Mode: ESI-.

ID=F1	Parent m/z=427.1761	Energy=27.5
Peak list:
(59.0138 6) C2H3O2-
(151.0038 13)
(152.0115 100) C7H4O4-•
(153.0146 5)
(166.0272 9)
(167.0350 82) C8H7O4-
(168.0384 5)
(427.1735 44) precursor
Annotation: Ion formula probably C24H27O7-. Estimated probability 0.87.

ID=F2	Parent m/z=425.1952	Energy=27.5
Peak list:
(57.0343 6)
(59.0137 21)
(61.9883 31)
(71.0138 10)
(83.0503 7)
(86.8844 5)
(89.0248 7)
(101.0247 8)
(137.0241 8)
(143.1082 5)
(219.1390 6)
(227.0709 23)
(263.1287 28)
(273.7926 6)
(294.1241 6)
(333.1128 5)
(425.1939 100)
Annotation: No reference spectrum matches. No confident formula. Fragments with one fitting formula: 143.1082 C8H15O2-, 101.0247 C4H5O3-, 89.0248 C3H5O3-, 83.0503 C5H7O-, 71.0138 C3H3O2-, 59.0137 C2H3O2-, 57.0343 C3H5O-. Commonly read as 89.0248 (lactate), though other structures fit.

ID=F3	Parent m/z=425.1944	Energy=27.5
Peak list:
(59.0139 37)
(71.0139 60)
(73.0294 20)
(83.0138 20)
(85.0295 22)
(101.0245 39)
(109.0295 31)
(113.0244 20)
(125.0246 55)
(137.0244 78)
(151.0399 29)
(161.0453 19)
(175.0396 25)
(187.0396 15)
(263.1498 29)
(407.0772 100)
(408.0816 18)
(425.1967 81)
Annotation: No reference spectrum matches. No confident formula. Fragments with one fitting formula: 137.0244 C7H5O3-, 125.0246 C6H5O3-, 113.0244 C5H5O3-, 109.0295 C6H5O2-, 101.0245 C4H5O3-, 85.0295 C4H5O2-, 83.0138 C4H3O2-, 73.0294 C3H5O2-, 71.0139 C3H3O2-, 59.0139 C2H3O2-. Commonly read as 137.0244 (hydroxybenzoate), 113.0244 (hexuronic acid or hexose fragment), though other structures fit.

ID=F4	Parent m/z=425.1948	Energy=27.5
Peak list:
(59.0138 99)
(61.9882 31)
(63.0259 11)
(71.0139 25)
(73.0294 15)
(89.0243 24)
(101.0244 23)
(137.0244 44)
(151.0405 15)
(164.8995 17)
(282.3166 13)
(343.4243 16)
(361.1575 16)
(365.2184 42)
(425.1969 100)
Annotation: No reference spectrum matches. Ranked ion formulas (unconfirmed): C18H34O9P- (score 0.86, explains 65%). Assuming C18H34O9P-: fragments: 151.0405 C8H7O3-, 137.0244 C7H5O3-, 101.0244 C4H5O3-, 89.0243 C3H5O3-, 73.0294 C3H5O2-, 71.0139 C3H3O2-, 59.0138 C2H3O2-.

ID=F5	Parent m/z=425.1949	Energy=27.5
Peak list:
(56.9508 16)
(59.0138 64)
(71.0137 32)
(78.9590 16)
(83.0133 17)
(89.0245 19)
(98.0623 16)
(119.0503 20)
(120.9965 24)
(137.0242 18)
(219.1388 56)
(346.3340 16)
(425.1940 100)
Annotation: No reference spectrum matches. No confident formula. Fragments with one fitting formula: 89.0245 C3H5O3-, 71.0137 C3H3O2-, 59.0138 C2H3O2-. Commonly read as 89.0245 (lactate), though other structures fit.

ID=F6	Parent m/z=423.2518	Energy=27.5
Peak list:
(78.9591 15) O3P-
(110.9854 8) CH4O4P-
(167.0114 9) C4H8O5P-
(255.2330 100) C16H31O2-
(256.2363 12)
(423.2513 16) precursor
Annotation: Tentatively CCCCCCCCCCCCCCCC(=O)OCC(O)COP(=O)(O)OC or a related isomer (C20H41O7P, [M-H]-). Likely class: Glycerophospholipids. Estimated probability 0.56.
Ranked candidates for C20H41O7P [M-H]-: CCCCCCCCCCCCCCCC(=O)OCC(O)COP(=O)(O)OC (0.56); CCCCCCCCCCCCCCCC(=O)OC(CO)COP(=O)(O)OC (in silico) (0.04); (2-methoxy-3-phosphonooxypropyl) hexadecanoate, CCCCCCCCCCCCCCCC(=O)OCC(COP(=O)(O)O)OC (0.04); not listed (0.36)

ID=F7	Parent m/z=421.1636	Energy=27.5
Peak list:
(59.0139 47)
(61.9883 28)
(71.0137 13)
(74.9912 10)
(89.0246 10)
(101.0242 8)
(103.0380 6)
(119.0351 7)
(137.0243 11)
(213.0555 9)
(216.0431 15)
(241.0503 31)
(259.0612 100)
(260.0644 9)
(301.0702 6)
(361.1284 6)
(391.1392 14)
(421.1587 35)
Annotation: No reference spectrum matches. No confident formula. Fragments with one fitting formula: 137.0243 C7H5O3-, 119.0351 C4H7O4-, 89.0246 C3H5O3-, 71.0137 C3H3O2-, 59.0139 C2H3O2-.

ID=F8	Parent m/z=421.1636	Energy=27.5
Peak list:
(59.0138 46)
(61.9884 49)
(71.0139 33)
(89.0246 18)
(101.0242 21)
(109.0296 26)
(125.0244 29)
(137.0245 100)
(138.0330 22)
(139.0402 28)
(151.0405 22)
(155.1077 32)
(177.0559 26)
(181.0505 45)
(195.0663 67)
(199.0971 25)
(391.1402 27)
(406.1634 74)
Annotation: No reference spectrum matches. No confident formula. Fragments with one fitting formula: 155.1077 C9H15O2-, 139.0402 C7H7O3-, 137.0245 C7H5O3-, 125.0244 C6H5O3-, 109.0296 C6H5O2-, 101.0242 C4H5O3-, 89.0246 C3H5O3-, 71.0139 C3H3O2-, 59.0138 C2H3O2-. Commonly read as 137.0245 (hydroxybenzoate), 89.0246 (lactate), though other structures fit.

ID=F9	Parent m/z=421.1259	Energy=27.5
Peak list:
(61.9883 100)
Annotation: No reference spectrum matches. Ranked ion formulas (unconfirmed): C19H21N2O9- (score 0.67, explains 94%); C20H25N2O4S2- (score 0.14, explains 94%).

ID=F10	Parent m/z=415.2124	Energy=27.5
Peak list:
(59.0137 11) C2H3O2-
(96.9600 9)
(108.0216 10)
(123.0451 35) C7H7O2-
(137.0972 36) C9H13O-
(147.1174 13) C11H15-
(149.0243 17) C8H5O3-
(153.1288 29) C10H17O-
(158.0735 16) C11H10O-•
(173.0971 83) C12H13O-
(191.1078 62) C12H15O2-
(217.0866 29) C13H13O3-
(235.0986 17) C13H15O4-
(303.1603 15) C18H23O4-
(327.2320 10)
(371.2217 100)
(372.2258 13)
(415.2078 26)
Annotation: Ion formula probably C24H31O6-. Estimated probability 0.83.
Ranked candidates for C24H32O6 [M-H]-: Okilactomycin, C=C1C(=O)C2(C)C(=O)OC34CC(C)C(C(=O)O)=CC3CCCC(C)CC(C)C1OC24 (0.14); not listed (0.86)

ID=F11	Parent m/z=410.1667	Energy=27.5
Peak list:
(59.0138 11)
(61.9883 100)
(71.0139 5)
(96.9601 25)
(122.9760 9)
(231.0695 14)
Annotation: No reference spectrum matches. Ranked ion formulas (unconfirmed): C16H28NO11- (score 0.82, explains 65%). Assuming C16H28NO11-: peaks explained: 71.0139 C3H3O2-, 59.0138 C2H3O2-.

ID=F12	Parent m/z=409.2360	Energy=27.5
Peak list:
(78.9591 70) O3P-
(96.9696 5) H2O4P-
(152.9959 100) C3H6O5P-
(409.2357 13) precursor
Annotation: Probably LPA 16:0, C19H39O7P, as [M-H]-. Estimated probability 0.84.

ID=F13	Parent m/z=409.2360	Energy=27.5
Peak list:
(78.9590 72) O3P-
(96.9697 5) H2O4P-
(152.9958 100) C3H6O5P-
(409.2359 13) precursor
Annotation: Probably LPA 16:0, C19H39O7P, as [M-H]-. Estimated probability 0.84.

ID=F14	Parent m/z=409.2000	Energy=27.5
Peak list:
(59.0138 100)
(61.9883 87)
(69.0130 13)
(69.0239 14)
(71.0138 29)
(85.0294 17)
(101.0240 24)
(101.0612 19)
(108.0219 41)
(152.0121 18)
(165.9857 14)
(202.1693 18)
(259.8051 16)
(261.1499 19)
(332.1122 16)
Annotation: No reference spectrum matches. No confident formula. Fragments with one fitting formula: 101.0612 C5H9O2-, 85.0294 C4H5O2-, 71.0138 C3H3O2-, 59.0138 C2H3O2-.

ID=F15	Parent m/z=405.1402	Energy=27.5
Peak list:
(59.0138 77) C2H3O2-
(61.9884 7)
(71.0138 50) C3H3O2-
(85.0294 9) C4H5O2-
(87.0089 6) C3H3O3-
(89.0245 67) C3H5O3-
(101.0245 27) C4H5O3-
(113.0246 22) C5H5O3-
(119.0351 26) C4H7O4-
(149.0245 18) C8H5O3-
(177.0193 100) C9H5O4-
(178.0228 7)
(179.0563 7) C6H11O6-
(192.0430 37) C10H8O4-•
(207.0668 8) C11H11O4-
(210.0536 7)
(225.0764 13) C11H13O5-
(387.1291 10)
Annotation: Tentatively COc1cc(C(O)C(O)COC2OC(CO)C(O)C(O)C2O)cc(OC)c1O or a related isomer (C17H26O11, [M-H]-). Estimated probability 0.51.
Ranked candidates for C17H26O11 [M-H]-: COc1cc(C(O)C(O)COC2OC(CO)C(O)C(O)C2O)cc(OC)c1O (0.16); not listed (0.84)

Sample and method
Source given for the study: Laurus nobilis
Instrument: Q Exactive
Dataset: Reference metabolome of Laurus nobilis, several tissues, redundant spectra removed
